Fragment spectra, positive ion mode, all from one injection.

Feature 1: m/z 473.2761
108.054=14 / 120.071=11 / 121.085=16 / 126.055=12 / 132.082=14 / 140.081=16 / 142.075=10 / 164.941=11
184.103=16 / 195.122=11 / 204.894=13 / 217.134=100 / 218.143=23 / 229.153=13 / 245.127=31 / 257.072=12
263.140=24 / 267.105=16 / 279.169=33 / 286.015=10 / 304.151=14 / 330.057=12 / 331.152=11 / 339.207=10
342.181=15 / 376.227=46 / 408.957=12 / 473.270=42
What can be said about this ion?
Ion C25H37N4O5+, likely [M+H]+ of C25H36N4O5; structure open. Likely class: Polypeptides. A better scan would help confirm this. Confidence 0.93. Retention 208 s.
Assigned peaks: 121.085 = C5H13O3+; 126.055 = C6H8NO2+; 132.082 = C9H10N+; 140.081 = C6H10N3O+; 195.122 = C8H19O5+; 217.134 = C13H17N2O+; 229.153 = C11H21N2O3+; 245.127 = C14H17N2O2+; 257.072 = C17H9N2O+; 263.140 = C14H19N2O3+; 279.169 = C15H23N2O3+ loss of C10H14N2O2; 331.152 = C19H23O5+ loss of C6H14N4; 339.207 = C21H27N2O2+ loss of C4H10N2O3; 342.181 = C19H24N3O3+ loss of C6H13NO2; 473.270 = C25H37N4O5+ precursor

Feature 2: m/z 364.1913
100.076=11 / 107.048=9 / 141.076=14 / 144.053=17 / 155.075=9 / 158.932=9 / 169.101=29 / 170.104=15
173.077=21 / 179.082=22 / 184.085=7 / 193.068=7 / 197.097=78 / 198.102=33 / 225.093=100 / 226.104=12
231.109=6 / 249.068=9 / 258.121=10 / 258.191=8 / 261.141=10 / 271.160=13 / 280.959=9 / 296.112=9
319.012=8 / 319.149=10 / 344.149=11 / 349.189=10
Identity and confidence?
Ion C23H26NO3+, likely [M+H]+ of C23H25NO3; structure open. Confidence 0.79. Retention 216 s.
Assigned peaks: 100.076 = C5H10NO+; 107.048 = C7H7O+; 169.101 = C13H13+ loss of C10H13NO3; 197.097 = C14H13O+ loss of C9H13NO2; 225.093 = C15H13O2+ loss of C8H13NO

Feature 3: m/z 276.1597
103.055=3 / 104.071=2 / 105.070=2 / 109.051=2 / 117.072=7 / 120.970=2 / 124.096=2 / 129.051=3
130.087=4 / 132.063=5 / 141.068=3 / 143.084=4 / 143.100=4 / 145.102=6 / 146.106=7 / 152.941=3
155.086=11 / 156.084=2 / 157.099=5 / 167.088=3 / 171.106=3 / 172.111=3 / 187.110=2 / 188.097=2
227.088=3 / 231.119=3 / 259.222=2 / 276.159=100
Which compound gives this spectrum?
Ion C16H22NO3+, likely [M+H]+ of C16H21NO3; structure open. Retention 230 s.

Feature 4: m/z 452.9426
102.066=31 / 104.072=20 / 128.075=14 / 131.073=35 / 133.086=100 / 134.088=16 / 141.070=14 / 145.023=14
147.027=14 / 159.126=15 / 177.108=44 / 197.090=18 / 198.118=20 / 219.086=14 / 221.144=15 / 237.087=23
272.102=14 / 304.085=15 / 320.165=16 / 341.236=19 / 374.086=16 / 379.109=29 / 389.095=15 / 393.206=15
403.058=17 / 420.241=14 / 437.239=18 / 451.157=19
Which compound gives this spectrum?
Small ions: 141.070 C11H9+. Retention 237 s.

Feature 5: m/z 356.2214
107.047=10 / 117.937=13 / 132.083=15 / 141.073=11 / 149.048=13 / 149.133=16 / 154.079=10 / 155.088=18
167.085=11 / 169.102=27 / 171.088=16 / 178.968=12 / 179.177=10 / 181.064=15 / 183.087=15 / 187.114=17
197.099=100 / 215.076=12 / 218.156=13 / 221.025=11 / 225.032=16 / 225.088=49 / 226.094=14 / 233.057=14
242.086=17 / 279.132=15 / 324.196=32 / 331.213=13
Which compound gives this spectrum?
Tentative composition C22H30NO3+. Some main peaks are unassigned, so the spectrum may be mixed. Retention 238 s.

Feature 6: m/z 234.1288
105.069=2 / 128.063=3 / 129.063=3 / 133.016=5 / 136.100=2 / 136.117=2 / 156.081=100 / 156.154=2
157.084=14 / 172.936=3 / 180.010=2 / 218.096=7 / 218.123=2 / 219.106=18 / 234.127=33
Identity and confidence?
Neutral losses: C6H6 to 156.081. Ranked ion formulas (unconfirmed): C17H16N+, score 0.67; C14H20NS+, score 0.08. The first would be C17H15N as [M+H]+. Assuming C17H16N+: peaks explained: 218.096 C16H12N+, 156.081 C11H10N+. Retention 250 s.

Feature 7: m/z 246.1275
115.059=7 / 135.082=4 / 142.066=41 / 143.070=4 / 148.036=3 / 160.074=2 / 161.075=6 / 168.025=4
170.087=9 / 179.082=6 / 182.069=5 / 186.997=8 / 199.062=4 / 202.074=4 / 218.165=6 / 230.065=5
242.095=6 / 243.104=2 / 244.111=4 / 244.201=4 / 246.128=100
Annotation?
Small ions: 142.066 C10H8N+. Ranked ion formulas (unconfirmed): C18H16N+, score 0.12. Retention 260 s.

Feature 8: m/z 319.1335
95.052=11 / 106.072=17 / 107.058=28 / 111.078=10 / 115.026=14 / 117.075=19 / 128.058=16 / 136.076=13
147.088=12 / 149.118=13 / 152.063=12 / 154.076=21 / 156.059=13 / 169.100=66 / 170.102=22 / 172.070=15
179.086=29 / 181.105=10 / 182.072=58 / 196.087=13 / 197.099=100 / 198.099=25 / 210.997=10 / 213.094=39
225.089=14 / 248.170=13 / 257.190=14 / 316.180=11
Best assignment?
Small ions: 172.070 C6H10N3O3+, 136.076 C8H10NO+. Retention 263 s.

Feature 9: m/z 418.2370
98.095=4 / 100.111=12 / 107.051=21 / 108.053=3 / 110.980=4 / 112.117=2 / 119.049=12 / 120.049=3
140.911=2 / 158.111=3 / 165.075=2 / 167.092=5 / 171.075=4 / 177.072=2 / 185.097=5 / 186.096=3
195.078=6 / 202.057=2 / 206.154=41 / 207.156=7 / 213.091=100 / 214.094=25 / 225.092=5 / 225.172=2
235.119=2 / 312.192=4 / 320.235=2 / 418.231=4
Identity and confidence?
Tentative composition C27H32NO3+. Confidence 0.64. Retention 267 s.
Structure candidates for C27H31NO3 [M+H]+, most likely first: COc1ccccc1C(CC(=O)NCCc1ccccc1)c1ccc(OC(C)C)cc1: 0.13; O=C(C1=CC=C(c2ccc(O)cc2)CCC1)N1CCC(COCc2ccccc2)CC1: 0.11; none of these: 0.76
Assigned peaks: 100.111 = C6H14N+; 119.049 = C8H7O+; 185.097 = C13H13O+; 206.154 = C13H20NO+; 213.091 = C14H13O2+; 225.092 = C15H13O2+ loss of C12H19NO

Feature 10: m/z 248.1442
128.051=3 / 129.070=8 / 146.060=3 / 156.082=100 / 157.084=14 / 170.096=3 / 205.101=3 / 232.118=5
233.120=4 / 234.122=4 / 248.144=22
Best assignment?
Ion C18H18N+, likely [M+H]+ of C18H17N; structure open. A better scan would help confirm this. Confidence 0.73. Retention 274 s.
Assigned peaks: 129.070 = C10H9+ loss of C8H9N; 156.082 = C11H10N+ loss of C7H8; 248.144 = C18H18N+ precursor

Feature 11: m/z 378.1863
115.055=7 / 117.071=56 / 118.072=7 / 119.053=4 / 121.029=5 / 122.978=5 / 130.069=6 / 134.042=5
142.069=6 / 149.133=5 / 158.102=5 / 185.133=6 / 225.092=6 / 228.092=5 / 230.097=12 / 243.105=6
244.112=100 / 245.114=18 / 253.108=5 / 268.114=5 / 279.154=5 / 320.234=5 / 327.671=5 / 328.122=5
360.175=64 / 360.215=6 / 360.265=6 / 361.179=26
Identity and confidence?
Neutral losses: H2O to 360.175. Small ions: 149.133 C11H17+, 117.071 C9H9+, 115.055 C9H7+. Retention 281 s.

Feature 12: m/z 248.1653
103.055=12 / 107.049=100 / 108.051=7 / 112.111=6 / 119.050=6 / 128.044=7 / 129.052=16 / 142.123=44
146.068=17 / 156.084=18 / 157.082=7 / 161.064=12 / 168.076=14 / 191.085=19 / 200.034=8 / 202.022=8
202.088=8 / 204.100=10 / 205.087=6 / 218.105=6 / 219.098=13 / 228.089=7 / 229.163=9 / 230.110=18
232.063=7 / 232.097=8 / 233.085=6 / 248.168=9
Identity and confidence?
Tentative composition C15H22NO2+. Confidence 0.59. Retention 284 s.
Assigned peaks: 103.055 = C8H7+ loss of C7H15NO2; 107.049 = C7H7O+ loss of C8H15NO; 112.111 = C7H14N+ loss of C8H8O2; 119.050 = C8H7O+ loss of C7H15NO; 142.123 = C8H16NO+ loss of C7H6O

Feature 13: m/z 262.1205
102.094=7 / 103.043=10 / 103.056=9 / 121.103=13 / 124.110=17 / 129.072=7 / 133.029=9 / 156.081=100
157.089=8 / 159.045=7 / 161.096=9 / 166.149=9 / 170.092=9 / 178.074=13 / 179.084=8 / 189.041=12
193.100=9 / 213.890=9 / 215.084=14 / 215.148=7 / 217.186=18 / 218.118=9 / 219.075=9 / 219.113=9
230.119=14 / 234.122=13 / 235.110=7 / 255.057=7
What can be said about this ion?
Neutral losses: C2H8NO4P to 121.103. Small ions: 156.081 C11H10N+. Ranked ion formulas (unconfirmed): C11H21NO4P+, score 0.26. Retention 294 s.

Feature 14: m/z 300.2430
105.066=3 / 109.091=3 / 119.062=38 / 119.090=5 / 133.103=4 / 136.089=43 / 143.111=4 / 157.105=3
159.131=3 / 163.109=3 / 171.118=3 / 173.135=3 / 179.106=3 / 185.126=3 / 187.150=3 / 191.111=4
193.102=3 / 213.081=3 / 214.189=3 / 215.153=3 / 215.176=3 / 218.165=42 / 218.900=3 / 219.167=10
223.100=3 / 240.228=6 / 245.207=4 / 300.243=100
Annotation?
Tentative composition C19H30N3+. Retention 295 s.

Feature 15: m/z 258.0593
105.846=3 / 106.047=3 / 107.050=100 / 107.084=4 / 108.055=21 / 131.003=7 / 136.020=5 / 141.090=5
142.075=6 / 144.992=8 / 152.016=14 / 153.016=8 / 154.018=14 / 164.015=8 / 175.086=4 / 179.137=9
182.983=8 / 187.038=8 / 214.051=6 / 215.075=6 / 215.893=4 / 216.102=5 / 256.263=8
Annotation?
Ion C14H12NO2S+, likely [M+H]+ of C14H11NO2S; structure open. A better scan would help confirm this. Confidence 0.89. Retention 296 s.
Structure candidates for C14H11NO2S [M+H]+, most likely first: O=c1sc2ccccc2n1Cc1ccc(O)cc1 (in silico): 0.13; none of these: 0.87
Assigned peaks: 107.050 = C7H7O+ loss of C7H5NOS; 136.020 = C7H6NS+ loss of C7H6O2; 152.016 = C7H6NOS+ loss of C7H6O; 164.015 = C8H6NOS+ loss of C6H6O

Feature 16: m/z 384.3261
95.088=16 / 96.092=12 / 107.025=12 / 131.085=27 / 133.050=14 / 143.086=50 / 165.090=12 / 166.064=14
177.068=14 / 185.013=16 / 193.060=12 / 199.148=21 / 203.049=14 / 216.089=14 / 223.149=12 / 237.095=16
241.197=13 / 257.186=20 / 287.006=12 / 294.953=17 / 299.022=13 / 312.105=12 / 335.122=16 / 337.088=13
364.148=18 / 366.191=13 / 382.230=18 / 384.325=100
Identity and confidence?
Small ions: 143.086 C11H11+. Ranked ion formulas (unconfirmed): C26H42NO+, score 0.13. Retention 313 s.

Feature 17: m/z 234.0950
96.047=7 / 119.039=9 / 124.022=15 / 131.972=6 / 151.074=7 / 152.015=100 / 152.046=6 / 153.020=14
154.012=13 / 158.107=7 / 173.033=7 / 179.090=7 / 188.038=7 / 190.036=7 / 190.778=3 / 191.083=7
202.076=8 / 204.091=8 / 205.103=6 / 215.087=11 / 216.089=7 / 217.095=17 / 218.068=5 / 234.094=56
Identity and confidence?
Ranked ion formulas (unconfirmed): C13H16NOS+, score 0.22. Retention 315 s.

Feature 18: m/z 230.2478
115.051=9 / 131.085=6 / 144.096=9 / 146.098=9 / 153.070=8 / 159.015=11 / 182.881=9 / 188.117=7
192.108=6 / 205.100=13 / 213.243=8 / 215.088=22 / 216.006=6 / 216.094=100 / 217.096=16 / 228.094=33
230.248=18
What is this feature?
Tentative composition C14H32NO+. A better scan would help confirm this. Some main peaks are unassigned, so the spectrum may be mixed. Retention 315 s.

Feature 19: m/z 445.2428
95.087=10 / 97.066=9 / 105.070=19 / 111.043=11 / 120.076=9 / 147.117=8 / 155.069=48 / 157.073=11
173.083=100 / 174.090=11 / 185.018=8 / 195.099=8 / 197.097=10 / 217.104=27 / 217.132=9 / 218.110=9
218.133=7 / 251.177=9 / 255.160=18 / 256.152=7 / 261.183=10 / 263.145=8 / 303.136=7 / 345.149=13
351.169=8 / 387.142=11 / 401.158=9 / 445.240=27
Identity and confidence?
Small ions: 147.117 C11H15+, 105.070 C8H9+, 97.066 C6H9O+, 95.087 C7H11+. Retention 326 s.

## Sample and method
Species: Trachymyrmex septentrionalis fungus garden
Instrument: maXis
Material: fungus garden
Latitude and longitude as deposited: 34.58 N, 78.45 W
Method: reverse phase C18, ESI positive, maXis Q-TOF
Extract: dichloromethane-methanol 2:1
Title: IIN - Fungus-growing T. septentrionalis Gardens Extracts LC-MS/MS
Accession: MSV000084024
